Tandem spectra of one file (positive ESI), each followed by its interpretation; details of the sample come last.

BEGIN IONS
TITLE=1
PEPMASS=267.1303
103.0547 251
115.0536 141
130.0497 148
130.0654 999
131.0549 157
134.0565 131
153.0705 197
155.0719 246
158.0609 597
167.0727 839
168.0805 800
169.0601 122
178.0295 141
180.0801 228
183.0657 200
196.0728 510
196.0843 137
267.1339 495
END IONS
Tentatively hexanoylglutamine, CCCCCC(=O)NC(CCC(N)=O)C(=O)O or a related isomer (C11H20N2O4, [M+Na]+). This scan alone may not settle the call. Elutes at 2.7 min. Collision energy 15.
Chance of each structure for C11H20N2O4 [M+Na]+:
  hexanoylglutamine, CCCCCC(=O)NC(CCC(N)=O)C(=O)O (0.31)
  isocaproylglutamine, CC(C)CCC(=O)NC(CCC(N)=O)C(=O)O (0.04)
  other (0.65)

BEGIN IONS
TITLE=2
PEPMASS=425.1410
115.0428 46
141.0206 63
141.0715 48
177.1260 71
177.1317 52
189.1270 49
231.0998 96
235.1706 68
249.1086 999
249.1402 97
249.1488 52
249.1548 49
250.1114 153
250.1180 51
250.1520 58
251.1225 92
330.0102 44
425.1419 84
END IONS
Mass differences fit C6H8O6 to 249.1086. Ion formula probably C18H26NaO10+. Elutes at 2.8 min. Collision energy 15.

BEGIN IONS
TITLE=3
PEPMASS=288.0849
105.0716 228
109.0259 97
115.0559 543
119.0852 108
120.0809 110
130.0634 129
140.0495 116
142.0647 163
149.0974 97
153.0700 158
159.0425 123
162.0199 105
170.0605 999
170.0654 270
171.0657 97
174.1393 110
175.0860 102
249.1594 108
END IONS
Mass differences fit C5H7NO3 to 159.0425. Small ions: 149.0974 C10H13O+, 120.0809 C8H10N+. Formula: undetermined. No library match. Elutes at 2.8 min. Collision energy 15.

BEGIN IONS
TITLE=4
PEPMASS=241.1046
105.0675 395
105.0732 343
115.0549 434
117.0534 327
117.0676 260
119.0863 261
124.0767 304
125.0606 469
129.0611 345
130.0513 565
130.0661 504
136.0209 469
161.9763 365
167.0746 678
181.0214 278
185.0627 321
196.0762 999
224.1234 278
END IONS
Small ions: 117.0534 C5H9O3+, 115.0549 C9H7+. Formula: undetermined. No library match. Elutes at 2.8 min. Collision energy 15.

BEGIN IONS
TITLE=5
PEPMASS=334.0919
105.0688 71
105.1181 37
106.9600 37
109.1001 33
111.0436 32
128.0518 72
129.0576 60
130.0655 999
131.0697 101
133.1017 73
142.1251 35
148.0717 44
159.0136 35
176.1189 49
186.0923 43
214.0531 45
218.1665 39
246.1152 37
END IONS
Small ions: 133.1017 C10H13+, 130.0655 C9H8N+. Often a marker: 130.0655 (indole methylene); isomers are possible. Formula: undetermined. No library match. Elutes at 2.8 min. Collision energy 15.

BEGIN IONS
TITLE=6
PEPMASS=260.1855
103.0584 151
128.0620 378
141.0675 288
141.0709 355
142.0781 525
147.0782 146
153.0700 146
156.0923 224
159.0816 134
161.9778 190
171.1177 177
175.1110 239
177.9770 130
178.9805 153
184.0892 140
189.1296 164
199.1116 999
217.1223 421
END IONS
Formula: undetermined. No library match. Elutes at 2.8 min. Collision energy 15.

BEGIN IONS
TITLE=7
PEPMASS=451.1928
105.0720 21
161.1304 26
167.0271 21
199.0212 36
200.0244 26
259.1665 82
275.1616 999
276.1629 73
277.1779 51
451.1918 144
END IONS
Mass differences fit C6H8O6 to 275.1616. Likely formula C21H32O9 ([M+Na]+, ion C21H32NaO9+). Elutes at 2.8 min. Collision energy 15.

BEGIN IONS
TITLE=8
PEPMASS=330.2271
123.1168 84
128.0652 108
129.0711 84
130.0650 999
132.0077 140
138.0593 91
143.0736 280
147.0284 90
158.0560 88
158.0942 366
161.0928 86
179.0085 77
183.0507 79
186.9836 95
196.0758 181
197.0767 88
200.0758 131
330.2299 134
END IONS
Small ions: 130.0650 C9H8N+, 129.0711 C10H9+, 123.1168 C9H15+. Often a marker: 130.0650 (indole methylene); isomers are possible. Ranked ion formulas (unconfirmed): C17H32NO5+ (score 0.46, explains 46%). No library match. Elutes at 2.9 min. Collision energy 15.

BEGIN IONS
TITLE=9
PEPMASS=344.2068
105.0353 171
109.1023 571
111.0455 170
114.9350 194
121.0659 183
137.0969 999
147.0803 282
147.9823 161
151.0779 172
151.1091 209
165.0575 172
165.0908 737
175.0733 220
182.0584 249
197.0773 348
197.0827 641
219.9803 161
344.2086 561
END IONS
Tentatively the lipid CAR 10:2;O2 (C17H29NO6, [M+H]+). This scan alone may not settle the call. Elutes at 2.9 min. Collision energy 15.

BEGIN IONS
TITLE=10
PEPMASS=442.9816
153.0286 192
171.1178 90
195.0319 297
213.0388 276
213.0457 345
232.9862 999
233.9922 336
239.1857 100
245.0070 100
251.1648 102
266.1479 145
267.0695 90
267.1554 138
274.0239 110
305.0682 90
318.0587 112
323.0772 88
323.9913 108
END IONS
Likely inorganic or metal-containing ion. This scan alone may not settle the call. Elutes at 2.9 min. Collision energy 15.

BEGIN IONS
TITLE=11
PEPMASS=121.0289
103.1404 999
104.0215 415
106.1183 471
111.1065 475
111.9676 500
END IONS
Ion formula probably C7H5O2+. May be an in-source fragment. Some main peaks are unassigned, so the spectrum may be mixed. Elutes at 3.0 min. Collision energy 15.

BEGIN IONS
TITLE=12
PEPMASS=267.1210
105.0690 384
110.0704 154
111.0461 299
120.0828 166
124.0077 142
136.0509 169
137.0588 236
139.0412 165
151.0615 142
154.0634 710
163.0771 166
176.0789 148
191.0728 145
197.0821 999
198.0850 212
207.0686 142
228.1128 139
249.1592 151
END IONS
Mass differences fit C6H10O5 to 105.0690. Formula: undetermined. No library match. Elutes at 3.0 min. Collision energy 15.

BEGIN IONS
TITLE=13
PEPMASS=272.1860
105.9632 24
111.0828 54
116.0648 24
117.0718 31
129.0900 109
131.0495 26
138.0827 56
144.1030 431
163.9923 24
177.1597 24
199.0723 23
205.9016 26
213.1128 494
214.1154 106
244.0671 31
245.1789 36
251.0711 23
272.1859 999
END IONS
Mass differences fit C3H9N to 213.1128. Ion formula probably C14H26NO4+. Class: Fatty Acyls. Elutes at 3.0 min. Collision energy 15.

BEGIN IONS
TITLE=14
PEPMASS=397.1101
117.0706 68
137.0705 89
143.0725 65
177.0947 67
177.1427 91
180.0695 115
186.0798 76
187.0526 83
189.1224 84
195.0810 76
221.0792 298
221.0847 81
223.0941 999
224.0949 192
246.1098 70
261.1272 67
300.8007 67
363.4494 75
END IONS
Mass differences fit C6H8O6 to 221.0792. Small ions: 117.0706 C9H9+. Formula: undetermined. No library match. Elutes at 3.1 min. Collision energy 15.

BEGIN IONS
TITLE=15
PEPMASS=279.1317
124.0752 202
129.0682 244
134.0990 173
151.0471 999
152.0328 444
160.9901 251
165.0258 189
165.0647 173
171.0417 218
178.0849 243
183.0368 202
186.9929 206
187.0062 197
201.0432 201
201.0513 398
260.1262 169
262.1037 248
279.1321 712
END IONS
Likely formula C12H20N2O4 ([M+Na]+, ion C12H20N2NaO4+). Class: Carboxylic acids and derivatives. This scan alone may not settle the call. Elutes at 3.1 min. Collision energy 15.
Chance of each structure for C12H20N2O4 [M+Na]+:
  C=CCCCCC(=O)NC(CCC(N)=O)C(=O)O (in silico) (0.16)
  N(2)-[(2E)-3-methylhex-2-enoyl]-glutamine, CCCC(C)=CC(=O)NC(CCC(N)=O)C(=O)O (0.05)
  other (0.79)

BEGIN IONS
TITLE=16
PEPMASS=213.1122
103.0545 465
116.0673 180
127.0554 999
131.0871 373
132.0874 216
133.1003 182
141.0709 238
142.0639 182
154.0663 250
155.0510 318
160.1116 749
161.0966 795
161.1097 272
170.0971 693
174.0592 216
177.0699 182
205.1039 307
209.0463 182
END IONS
Ion formula probably C11H17O4+. This scan alone may not settle the call. Some main peaks are unassigned, so the spectrum may be mixed. Elutes at 3.1 min. Collision energy 15.

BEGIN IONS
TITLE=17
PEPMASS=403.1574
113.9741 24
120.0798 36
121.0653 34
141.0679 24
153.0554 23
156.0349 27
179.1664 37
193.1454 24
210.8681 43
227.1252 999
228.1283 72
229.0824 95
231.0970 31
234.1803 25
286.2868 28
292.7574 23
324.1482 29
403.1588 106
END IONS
Mass differences fit C6H8O6 to 227.1252. Ion formula probably C16H28NaO10+. Elutes at 3.1 min. Collision energy 15.

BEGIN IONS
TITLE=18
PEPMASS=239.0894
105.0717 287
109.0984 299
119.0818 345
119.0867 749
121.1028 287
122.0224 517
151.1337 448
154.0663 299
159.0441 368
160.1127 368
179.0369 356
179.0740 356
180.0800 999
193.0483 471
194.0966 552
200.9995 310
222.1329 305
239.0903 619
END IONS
Mass differences fit C2H6O to 193.0483. Formula: undetermined. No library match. Elutes at 3.1 min. Collision energy 15.

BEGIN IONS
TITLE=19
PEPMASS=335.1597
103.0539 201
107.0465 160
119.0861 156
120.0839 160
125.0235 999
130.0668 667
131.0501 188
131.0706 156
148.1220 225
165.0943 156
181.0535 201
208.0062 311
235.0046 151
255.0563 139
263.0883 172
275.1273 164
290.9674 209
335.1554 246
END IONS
Small ions: 119.0861 C9H11+. Formula: undetermined. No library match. Elutes at 3.1 min. Collision energy 15.

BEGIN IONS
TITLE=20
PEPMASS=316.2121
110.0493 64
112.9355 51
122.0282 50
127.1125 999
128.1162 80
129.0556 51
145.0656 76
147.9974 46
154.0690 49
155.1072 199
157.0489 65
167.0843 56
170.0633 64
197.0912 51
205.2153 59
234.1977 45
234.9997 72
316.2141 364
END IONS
Ion formula probably C16H30NO5+. Elutes at 3.2 min. Collision energy 15.

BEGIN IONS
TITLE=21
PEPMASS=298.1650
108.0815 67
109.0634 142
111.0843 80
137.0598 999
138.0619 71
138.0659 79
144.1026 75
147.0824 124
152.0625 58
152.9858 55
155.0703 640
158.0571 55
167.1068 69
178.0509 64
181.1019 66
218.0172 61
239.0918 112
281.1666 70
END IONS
Mass differences fit C3H9N to 239.0918. Ion formula probably C15H24NO5+. Elutes at 3.2 min. Collision energy 15.

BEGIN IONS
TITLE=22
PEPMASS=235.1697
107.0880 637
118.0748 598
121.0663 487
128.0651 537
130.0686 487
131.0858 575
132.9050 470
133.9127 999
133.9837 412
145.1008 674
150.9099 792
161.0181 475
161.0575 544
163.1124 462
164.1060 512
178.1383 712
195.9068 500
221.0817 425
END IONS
Ion formula probably C15H23O2+. This scan alone may not settle the call. Some main peaks are unassigned, so the spectrum may be mixed. Elutes at 3.2 min. Collision energy 15.

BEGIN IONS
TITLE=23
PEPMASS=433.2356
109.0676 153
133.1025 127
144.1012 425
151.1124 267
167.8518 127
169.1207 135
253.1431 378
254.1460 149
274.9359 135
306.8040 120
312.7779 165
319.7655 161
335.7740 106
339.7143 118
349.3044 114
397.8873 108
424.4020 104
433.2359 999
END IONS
Ion formula probably C20H37N2O6S+. This scan alone may not settle the call. Elutes at 3.2 min. Collision energy 15.

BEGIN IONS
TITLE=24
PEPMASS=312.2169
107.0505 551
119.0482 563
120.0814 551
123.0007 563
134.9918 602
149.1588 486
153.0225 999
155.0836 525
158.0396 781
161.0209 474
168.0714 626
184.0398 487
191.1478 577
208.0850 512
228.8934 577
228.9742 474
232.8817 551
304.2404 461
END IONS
Ion formula probably C17H30NO4+. Some main peaks are unassigned, so the spectrum may be mixed. Elutes at 3.2 min. Collision energy 15.

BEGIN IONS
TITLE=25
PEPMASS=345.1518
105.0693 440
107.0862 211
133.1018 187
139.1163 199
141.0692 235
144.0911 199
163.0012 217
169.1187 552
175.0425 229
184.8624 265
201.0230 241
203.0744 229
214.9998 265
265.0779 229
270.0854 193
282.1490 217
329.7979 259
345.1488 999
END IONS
Mass differences fit C6H8O6 to 169.1187. Small ions: 133.1018 C10H13+, 107.0862 C8H11+. Formula: undetermined. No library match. Elutes at 3.3 min. Collision energy 15.

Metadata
Instrument: Waters SYNAPT G2-S
